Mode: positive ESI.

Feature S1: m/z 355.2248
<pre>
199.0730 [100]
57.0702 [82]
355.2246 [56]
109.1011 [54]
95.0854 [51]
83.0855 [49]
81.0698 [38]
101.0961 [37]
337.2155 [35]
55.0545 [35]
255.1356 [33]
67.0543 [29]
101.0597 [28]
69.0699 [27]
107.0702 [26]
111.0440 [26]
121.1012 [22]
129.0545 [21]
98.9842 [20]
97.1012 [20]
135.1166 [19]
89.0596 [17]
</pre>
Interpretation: Best ion formula, uncertain: C16H36O6P+. Observed at 6.6 min.
Assigned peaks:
55.0545 C4H7+
57.0702 C4H9+
67.0543 C5H7+
69.0699 C5H9+
81.0698 C6H9+
83.0855 C6H11+
89.0596 C4H9O2+
95.0854 C7H11+
97.1012 C7H13+
98.9842 H4O4P+
101.0597 C5H9O2+
101.0961 C6H13O+
107.0702 C4H11O3+
109.1011 C8H13+
111.0440 C6H7O2+
121.1012 C9H13+
129.0545 C6H9O3+
135.1166 C10H15+
199.0730 C6H16O5P+
255.1356 C10H24O5P+
355.2246 precursor
Structure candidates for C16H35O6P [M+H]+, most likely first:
0.21 CCCCOCCOP(=O)(OCCCC)OCCOCCCC (in silico)
0.79 other

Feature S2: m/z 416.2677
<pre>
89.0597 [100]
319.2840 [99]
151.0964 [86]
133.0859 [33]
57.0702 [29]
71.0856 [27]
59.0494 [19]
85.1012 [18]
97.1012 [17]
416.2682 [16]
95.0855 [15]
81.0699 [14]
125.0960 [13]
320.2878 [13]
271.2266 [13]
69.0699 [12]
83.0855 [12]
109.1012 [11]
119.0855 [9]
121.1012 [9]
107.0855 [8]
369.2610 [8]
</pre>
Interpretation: Tentatively 2-[2-(2-dodecoxyethoxy)ethoxy]ethyl hydrogen sulfate, CCCCCCCCCCCCOCCOCCOCCOS(=O)(=O)O or a related isomer (C18H38O7S, [M+NH4]+). Likely class: Organic sulfuric acids and derivatives. Observed at 6.6 min.
Assigned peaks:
57.0702 C4H9+
59.0494 C3H7O+
69.0699 C5H9+
71.0856 C5H11+
81.0699 C6H9+
83.0855 C6H11+
85.1012 C6H13+
89.0597 C4H9O2+
95.0855 C7H11+
97.1012 C7H13+
107.0855 C8H11+
109.1012 C8H13+
119.0855 C9H11+
121.1012 C9H13+
125.0960 C8H13O+
133.0859 C6H13O3+
151.0964 C6H15O4+
271.2266 C16H31O3+
319.2840 C18H39O4+ (loss of H3NO3S)
416.2682 precursor
Structure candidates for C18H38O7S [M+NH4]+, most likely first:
0.57 2-[2-(2-dodecoxyethoxy)ethoxy]ethyl hydrogen sulfate, CCCCCCCCCCCCOCCOCCOCCOS(=O)(=O)O
0.43 other

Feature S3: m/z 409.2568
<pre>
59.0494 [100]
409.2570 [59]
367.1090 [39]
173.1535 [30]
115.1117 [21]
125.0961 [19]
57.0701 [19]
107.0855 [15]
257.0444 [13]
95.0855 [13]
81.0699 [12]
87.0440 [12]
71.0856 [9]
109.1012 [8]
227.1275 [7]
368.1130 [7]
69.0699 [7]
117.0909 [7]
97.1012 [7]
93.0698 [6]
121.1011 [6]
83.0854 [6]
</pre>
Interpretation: Ion C21H38NaO6+, likely [M+Na]+ of C21H38O6; structure open. Another ion of the same compound would help confirm this. Observed at 6.6 min.
Assigned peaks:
57.0701 C4H9+
59.0494 C3H7O+
69.0699 C5H9+
71.0856 C5H11+
81.0699 C6H9+
83.0854 C6H11+
87.0440 C4H7O2+
93.0698 C7H9+
95.0855 C7H11+
97.1012 C7H13+
107.0855 C8H11+
109.1012 C8H13+
115.1117 C7H15O+
117.0909 C6H13O2+
121.1011 C9H13+
125.0961 C8H13O+
173.1535 C10H21O2+
227.1275 C12H19O4+
409.2570 precursor

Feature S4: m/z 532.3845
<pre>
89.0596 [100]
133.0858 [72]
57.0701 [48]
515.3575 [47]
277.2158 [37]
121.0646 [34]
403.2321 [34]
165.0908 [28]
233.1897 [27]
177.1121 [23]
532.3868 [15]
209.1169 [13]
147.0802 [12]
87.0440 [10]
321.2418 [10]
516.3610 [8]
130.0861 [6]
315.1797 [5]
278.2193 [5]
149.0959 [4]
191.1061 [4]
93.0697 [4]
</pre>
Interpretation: Likely CC(C)(C)CC(C)(C)c1ccc(OCCOCCOCCOCCOCCOCCOCCO)cc1 (C28H50O8, [M+NH4]+). Likely class: Benzene and substituted derivatives. Observed at 6.7 min.
Assigned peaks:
57.0701 C4H9+ (*C(C)(C)C)
87.0440 C4H7O2+
121.0646 C8H9O+
147.0802 C10H11O+
149.0959 C10H13O+
165.0908 C10H13O2+
191.1061 C12H15O2+
209.1169 C12H17O3+
233.1897 C16H25O+ (*CCOc1ccc(C(C)(C)CC(C)(C)C)cc1)
277.2158 C18H29O2+ (*CCOCCOc1ccc(C(C)(C)CC(C)(C)C)cc1)
315.1797 C16H27O6+
403.2321 C20H35O8+ (*c1ccc(OCCOCCOCCOCCOCCOCCOCCO)cc1)
515.3575 C28H51O8+ (loss of NH3)
532.3868 precursor
Structure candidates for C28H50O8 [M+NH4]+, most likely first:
0.74 CC(C)(C)CC(C)(C)c1ccc(OCCOCCOCCOCCOCCOCCOCCO)cc1
0.26 other

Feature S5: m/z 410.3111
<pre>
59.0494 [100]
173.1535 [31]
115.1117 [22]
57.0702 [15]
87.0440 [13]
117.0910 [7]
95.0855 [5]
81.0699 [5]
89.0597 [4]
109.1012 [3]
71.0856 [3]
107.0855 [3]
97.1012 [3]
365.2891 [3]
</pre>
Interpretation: Ion C20H44NO7+, likely [M+NH4]+ of C20H40O7; structure open. Observed at 6.7 min.
Assigned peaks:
57.0702 C4H9+
59.0494 C3H7O+
81.0699 C6H9+
87.0440 C4H7O2+
89.0597 C4H9O2+
95.0855 C7H11+
115.1117 C7H15O+
117.0910 C6H13O2+
173.1535 C10H21O2+

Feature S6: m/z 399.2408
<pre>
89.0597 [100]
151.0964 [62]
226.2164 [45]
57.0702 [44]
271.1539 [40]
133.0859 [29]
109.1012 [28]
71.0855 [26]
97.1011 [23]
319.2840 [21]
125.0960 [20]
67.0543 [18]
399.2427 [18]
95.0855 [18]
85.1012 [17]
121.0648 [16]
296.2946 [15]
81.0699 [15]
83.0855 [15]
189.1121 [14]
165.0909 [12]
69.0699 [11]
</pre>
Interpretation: Best ion formula, uncertain: C18H39O7S+. Observed at 6.7 min.
Assigned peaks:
57.0702 C4H9+
67.0543 C5H7+
69.0699 C5H9+
71.0855 C5H11+
81.0699 C6H9+
83.0855 C6H11+
85.1012 C6H13+
89.0597 C4H9O2+
95.0855 C7H11+
97.1011 C7H13+
109.1012 C8H13+
121.0648 C8H9O+
125.0960 C8H13O+
133.0859 C6H13O3+
151.0964 C6H15O4+
165.0909 C10H13O2+
189.1121 C9H17O4+
319.2840 C18H39O4+ (loss of SO3)
399.2427 precursor
Structure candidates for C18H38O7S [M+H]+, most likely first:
0.43 2-[2-(2-dodecoxyethoxy)ethoxy]ethyl hydrogen sulfate, CCCCCCCCCCCCOCCOCCOCCOS(=O)(=O)O
0.57 other

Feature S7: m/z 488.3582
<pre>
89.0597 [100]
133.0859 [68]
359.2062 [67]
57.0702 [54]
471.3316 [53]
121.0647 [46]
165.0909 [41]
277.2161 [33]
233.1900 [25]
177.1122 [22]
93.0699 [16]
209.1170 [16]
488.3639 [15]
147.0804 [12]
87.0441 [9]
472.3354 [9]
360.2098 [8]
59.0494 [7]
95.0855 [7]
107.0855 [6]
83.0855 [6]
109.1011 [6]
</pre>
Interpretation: Likely CC(C)(C)CC(C)(C)c1ccc(OCCOCCOCCOCCOCCOCCO)cc1 (C26H46O7, [M+NH4]+). Observed at 6.7 min.
Assigned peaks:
57.0702 C4H9+ (*C(C)(C)C)
59.0494 C3H7O+
83.0855 C6H11+
87.0441 C4H7O2+
93.0699 C7H9+
95.0855 C7H11+
107.0855 C8H11+
109.1011 C8H13+
121.0647 C8H9O+
147.0804 C10H11O+
165.0909 C10H13O2+
209.1170 C12H17O3+
233.1900 C16H25O+ (*CCOc1ccc(C(C)(C)CC(C)(C)C)cc1)
359.2062 C18H31O7+ (*c1ccc(OCCOCCOCCOCCOCCOCCO)cc1)
471.3316 C26H47O7+ (loss of NH3)
Structure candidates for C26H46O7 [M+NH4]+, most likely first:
0.77 CC(C)(C)CC(C)(C)c1ccc(OCCOCCOCCOCCOCCOCCO)cc1
0.23 other

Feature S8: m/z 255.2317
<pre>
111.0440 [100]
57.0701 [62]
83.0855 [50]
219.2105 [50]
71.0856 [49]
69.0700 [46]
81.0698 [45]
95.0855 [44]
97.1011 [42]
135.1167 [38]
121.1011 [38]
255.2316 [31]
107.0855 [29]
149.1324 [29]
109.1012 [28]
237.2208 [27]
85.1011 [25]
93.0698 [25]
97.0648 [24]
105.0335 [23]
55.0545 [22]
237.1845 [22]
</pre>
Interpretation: The ion is C16H31O2+. Observed at 6.7 min.
Assigned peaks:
55.0545 C4H7+
57.0701 C4H9+
69.0700 C5H9+
71.0856 C5H11+
81.0698 C6H9+
83.0855 C6H11+
85.1011 C6H13+
93.0698 C7H9+
95.0855 C7H11+
97.0648 C6H9O+
97.1011 C7H13+
107.0855 C8H11+
109.1012 C8H13+
121.1011 C9H13+
135.1167 C10H15+
219.2105 C16H27+ (loss of 2 H2O)
237.2208 C16H29O+ (loss of H2O)
255.2316 precursor

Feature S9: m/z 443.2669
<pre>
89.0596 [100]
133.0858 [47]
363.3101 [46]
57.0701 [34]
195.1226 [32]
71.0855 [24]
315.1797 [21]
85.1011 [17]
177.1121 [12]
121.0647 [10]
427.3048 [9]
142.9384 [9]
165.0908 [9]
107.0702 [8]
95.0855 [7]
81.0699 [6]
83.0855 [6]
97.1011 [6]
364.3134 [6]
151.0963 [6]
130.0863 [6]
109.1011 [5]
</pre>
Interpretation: Tentatively CCCCCCCCCCCCOCCOCCOCCOCCOS(=O)(=O)O or a related isomer (C20H42O8S, [M+H]+). Observed at 6.7 min.
Assigned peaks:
57.0701 C4H9+
71.0855 C5H11+
81.0699 C6H9+
83.0855 C6H11+
85.1011 C6H13+
89.0596 C4H9O2+
95.0855 C7H11+
97.1011 C7H13+
107.0702 C4H11O3+
109.1011 C8H13+
121.0647 C8H9O+
133.0858 C6H13O3+
151.0963 C6H15O4+
165.0908 C10H13O2+
177.1121 C8H17O4+
195.1226 C8H19O5+
363.3101 C20H43O5+ (loss of SO3)
Structure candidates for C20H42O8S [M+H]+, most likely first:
0.51 CCCCCCCCCCCCOCCOCCOCCOCCOS(=O)(=O)O
0.49 other

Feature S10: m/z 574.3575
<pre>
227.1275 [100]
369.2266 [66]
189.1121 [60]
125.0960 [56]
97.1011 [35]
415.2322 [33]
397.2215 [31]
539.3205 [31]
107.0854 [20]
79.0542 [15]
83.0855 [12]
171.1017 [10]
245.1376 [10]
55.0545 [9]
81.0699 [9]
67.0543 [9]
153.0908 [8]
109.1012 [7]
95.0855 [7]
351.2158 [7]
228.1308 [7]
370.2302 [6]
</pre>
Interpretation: Best ion formula, uncertain: C29H52NO10+. Another ion of the same compound would help confirm this. Observed at 6.7 min.
Assigned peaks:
55.0545 C4H7+
67.0543 C5H7+
79.0542 C6H7+
81.0699 C6H9+
83.0855 C6H11+
95.0855 C7H11+
97.1011 C7H13+
107.0854 C8H11+
109.1012 C8H13+
125.0960 C8H13O+
153.0908 C9H13O2+
171.1017 C9H15O3+
189.1121 C9H17O4+
227.1275 C12H19O4+
245.1376 C12H21O5+
351.2158 C20H31O5+
369.2266 C20H33O6+
397.2215 C21H33O7+
415.2322 C21H35O8+
539.3205 C29H47O9+ (loss of H2O + NH3)

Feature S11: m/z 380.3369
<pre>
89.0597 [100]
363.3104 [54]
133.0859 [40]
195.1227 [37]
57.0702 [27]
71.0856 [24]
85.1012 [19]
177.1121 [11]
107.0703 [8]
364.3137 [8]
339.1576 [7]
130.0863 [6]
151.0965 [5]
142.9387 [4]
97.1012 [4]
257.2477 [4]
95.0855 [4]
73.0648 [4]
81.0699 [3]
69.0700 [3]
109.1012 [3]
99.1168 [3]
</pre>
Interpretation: Likely 3,6,9,12-Tetraoxatetracosan-1-ol, CCCCCCCCCCCCOCCOCCOCCOCCO or a close isomer (C20H42O5, [M+NH4]+). Observed at 6.7 min.
Assigned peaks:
57.0702 C4H9+
71.0856 C5H11+
85.1012 C6H13+
97.1012 C7H13+
107.0703 C4H11O3+
151.0965 C6H15O4+
195.1227 C8H19O5+
363.3104 C20H43O5+ (loss of NH3)
Structure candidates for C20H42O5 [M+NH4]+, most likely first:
0.79 3,6,9,12-Tetraoxatetracosan-1-ol, CCCCCCCCCCCCOCCOCCOCCOCCO
0.06 2-[2-[2-[2-(3-methylundecoxy)ethoxy]ethoxy]ethoxy]ethanol, CCCCCCCCC(C)CCOCCOCCOCCOCCO
0.15 other

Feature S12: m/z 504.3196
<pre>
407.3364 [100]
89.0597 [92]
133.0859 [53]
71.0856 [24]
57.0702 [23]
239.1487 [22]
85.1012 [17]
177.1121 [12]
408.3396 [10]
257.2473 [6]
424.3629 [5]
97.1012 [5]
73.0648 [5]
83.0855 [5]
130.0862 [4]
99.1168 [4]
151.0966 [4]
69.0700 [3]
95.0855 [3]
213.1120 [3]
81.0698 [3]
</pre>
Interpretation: Likely C12-alkyl-5-ethoxy-sulfate, CCCCCCCCCCCCOCCOCCOCCOCCOCCOS(=O)(=O)O or a close isomer (C22H46O9S, [M+NH4]+). Observed at 6.7 min.
Assigned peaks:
57.0702 C4H9+
71.0856 C5H11+
73.0648 C4H9O+
83.0855 C6H11+
85.1012 C6H13+
89.0597 C4H9O2+
97.1012 C7H13+
133.0859 C6H13O3+
177.1121 C8H17O4+
239.1487 C10H23O6+
257.2473 C16H33O2+
407.3364 C22H47O6+ (loss of H3NO3S)
Structure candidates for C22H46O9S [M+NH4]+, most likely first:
0.72 C12-alkyl-5-ethoxy-sulfate, CCCCCCCCCCCCOCCOCCOCCOCCOCCOS(=O)(=O)O
0.28 other

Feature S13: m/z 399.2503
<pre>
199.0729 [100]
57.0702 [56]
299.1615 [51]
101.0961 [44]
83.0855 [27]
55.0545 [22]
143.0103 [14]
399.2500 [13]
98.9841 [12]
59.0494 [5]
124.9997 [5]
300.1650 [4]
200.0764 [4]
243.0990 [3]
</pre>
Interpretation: Likely Tri(butoxyethyl)phosphate, CCCCOCCOP(=O)(OCCOCCCC)OCCOCCCC (C18H39O7P, [M+H]+). Observed at 6.7 min.
Assigned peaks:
55.0545 C4H7+
57.0702 C4H9+ (*CCCC)
59.0494 C3H7O+
83.0855 C6H11+
98.9841 H4O4P+
101.0961 C6H13O+ (*CCOCCCC)
124.9997 C2H6O4P+
143.0103 C2H8O5P+
199.0729 C6H16O5P+
299.1615 C12H28O6P+ (*OP(=O)(OCCOCCCC)OCCOCCCC)
399.2500 precursor
Structure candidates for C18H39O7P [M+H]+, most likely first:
0.80 Tri(butoxyethyl)phosphate, CCCCOCCOP(=O)(OCCOCCCC)OCCOCCCC
0.20 other

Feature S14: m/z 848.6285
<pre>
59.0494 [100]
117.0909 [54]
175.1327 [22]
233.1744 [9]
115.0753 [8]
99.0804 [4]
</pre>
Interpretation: Likely CC(O)COC(C)COC(C)COC(C)COC(C)COC(C)COC(C)COC(C)COC(C)COC(C)COC(C)COC(C)COC(C)COC(C)CO (C42H86O15, [M+NH4]+). Observed at 6.7 min.
Assigned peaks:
59.0494 C3H7O+
115.0753 C6H11O2+
117.0909 C6H13O2+
175.1327 C9H19O3+
233.1744 C12H25O4+
Structure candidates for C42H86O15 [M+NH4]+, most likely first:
0.79 CC(O)COC(C)COC(C)COC(C)COC(C)COC(C)COC(C)COC(C)COC(C)COC(C)COC(C)COC(C)COC(C)COC(C)CO
0.21 other

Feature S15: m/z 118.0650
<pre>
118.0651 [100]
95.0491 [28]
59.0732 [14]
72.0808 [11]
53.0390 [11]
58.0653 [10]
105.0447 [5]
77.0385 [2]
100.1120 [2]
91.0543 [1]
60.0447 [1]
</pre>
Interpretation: The ion is C8H8N+. Observed at 6.7 min.

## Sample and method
Source given for the study: built environment
Instrument: Q Exactive
Sample: surface location: building_door_handle; extract: 50% ethanol; material: metal surface swab; method: C18 positive ESI Q Exactive Plus; setting: teaching building
Title: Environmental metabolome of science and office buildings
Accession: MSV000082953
